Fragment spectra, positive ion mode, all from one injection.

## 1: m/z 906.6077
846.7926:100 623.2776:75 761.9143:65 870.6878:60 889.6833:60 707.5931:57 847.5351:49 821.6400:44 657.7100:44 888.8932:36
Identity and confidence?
Tentative composition C47H89NO13P+. Elutes at 1088 s.

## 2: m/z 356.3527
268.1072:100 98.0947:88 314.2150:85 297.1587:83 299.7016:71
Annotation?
Ion formula C22H46NO2+; adduct and structure open. Some main peaks are unassigned, so the spectrum may be mixed. Elutes at 1082 s.

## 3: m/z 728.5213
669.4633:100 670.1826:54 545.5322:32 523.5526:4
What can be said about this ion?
Ion formula C38H76NNaO8P+; adduct and structure open. This scan alone may not settle the call. Some main peaks are unassigned, so the spectrum may be mixed. Elutes at 1098 s.

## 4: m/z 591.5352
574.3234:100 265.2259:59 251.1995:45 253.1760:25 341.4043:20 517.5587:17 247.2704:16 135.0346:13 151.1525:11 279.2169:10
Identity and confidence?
Tentative composition C38H71O4+. This scan alone may not settle the call. Some main peaks are unassigned, so the spectrum may be mixed. Elutes at 1085 s.

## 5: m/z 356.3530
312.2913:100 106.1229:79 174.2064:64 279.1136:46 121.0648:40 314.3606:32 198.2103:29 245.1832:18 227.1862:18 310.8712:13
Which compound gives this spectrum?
Ion formula C22H46NO2+; adduct and structure open. Some main peaks are unassigned, so the spectrum may be mixed. Elutes at 1073 s.

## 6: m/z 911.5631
651.5409:100[C36H75O9+] 282.9514:67 629.5579:27 669.5478:6[C43H73O5+] 265.0145:2
Annotation?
C47H85NaO13P+; most likely C47H85O13P as [M+Na]+. No structure assigned. This scan alone may not settle the call. Elutes at 1083 s.

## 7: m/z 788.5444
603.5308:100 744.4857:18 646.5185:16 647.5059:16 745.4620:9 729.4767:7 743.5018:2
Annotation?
Ion formula C42H79NO10P+; adduct and structure open. Elutes at 1093 s.

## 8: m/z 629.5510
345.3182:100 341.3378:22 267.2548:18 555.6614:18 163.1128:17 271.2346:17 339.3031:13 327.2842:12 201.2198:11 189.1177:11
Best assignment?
Tentative composition C41H73O4+. Elutes at 1086 s.

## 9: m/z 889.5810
629.5651:100 804.6005:14 871.5284:13 605.2640:6 345.1460:5[C16H26O6P+] 745.4534:4 647.6005:3 299.0143:2 725.6489:2
Identity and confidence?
A weak lead: PI 38:3, C47H85O13P, [M+H]+. This scan alone may not settle the call. Elutes at 1084 s.

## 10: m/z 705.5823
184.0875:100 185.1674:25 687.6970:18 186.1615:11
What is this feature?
Tentative composition C47H77O4+. This scan alone may not settle the call. Elutes at 1104 s.

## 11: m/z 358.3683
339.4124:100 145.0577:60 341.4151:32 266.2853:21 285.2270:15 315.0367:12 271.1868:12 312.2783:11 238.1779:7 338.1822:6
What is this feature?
Tentative composition C22H48NO2+. Elutes at 1071 s.

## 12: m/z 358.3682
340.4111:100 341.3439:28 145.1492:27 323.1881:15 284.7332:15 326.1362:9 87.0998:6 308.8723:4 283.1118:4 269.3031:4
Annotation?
Ion formula C22H48NO2+; adduct and structure open. Some main peaks are unassigned, so the spectrum may be mixed. Elutes at 1089 s.

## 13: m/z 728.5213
146.9821:100[C2H5NaO4P+] 545.4553:51 523.4734:47[C33H63O4+] 669.4481:23[C35H67NaO8P+ loss of C3H9N] 728.5206:10[C38H76NNaO8P+ precursor] 413.2073:3 441.2387:3 211.2062:3
Best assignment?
C38H76NNaO8P+; most likely C38H76NO8P as [M+Na]+. No structure assigned. Elutes at 1097 s.

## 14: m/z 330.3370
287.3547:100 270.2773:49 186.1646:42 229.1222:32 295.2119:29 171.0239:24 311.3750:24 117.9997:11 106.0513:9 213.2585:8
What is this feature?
Tentative composition C20H44NO2+. Some main peaks are unassigned, so the spectrum may be mixed. Elutes at 1080 s.

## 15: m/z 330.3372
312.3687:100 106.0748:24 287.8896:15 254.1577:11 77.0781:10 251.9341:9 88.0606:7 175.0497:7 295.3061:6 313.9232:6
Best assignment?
Tentative composition C20H44NO2+. Some main peaks are unassigned, so the spectrum may be mixed. Elutes at 1099 s.

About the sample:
Sample origin: Homo sapiens
Instrument: LTQ Orbitrap Velos
Preparation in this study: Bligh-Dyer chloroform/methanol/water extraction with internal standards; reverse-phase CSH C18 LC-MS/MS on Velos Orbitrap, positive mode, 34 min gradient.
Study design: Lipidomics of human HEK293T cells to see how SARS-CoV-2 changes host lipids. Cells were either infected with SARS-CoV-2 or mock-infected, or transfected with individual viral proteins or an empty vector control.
Time: 48 h
Strain: HEK293T
Material: cells
Treatment: empty vector control (PLVX)
Study: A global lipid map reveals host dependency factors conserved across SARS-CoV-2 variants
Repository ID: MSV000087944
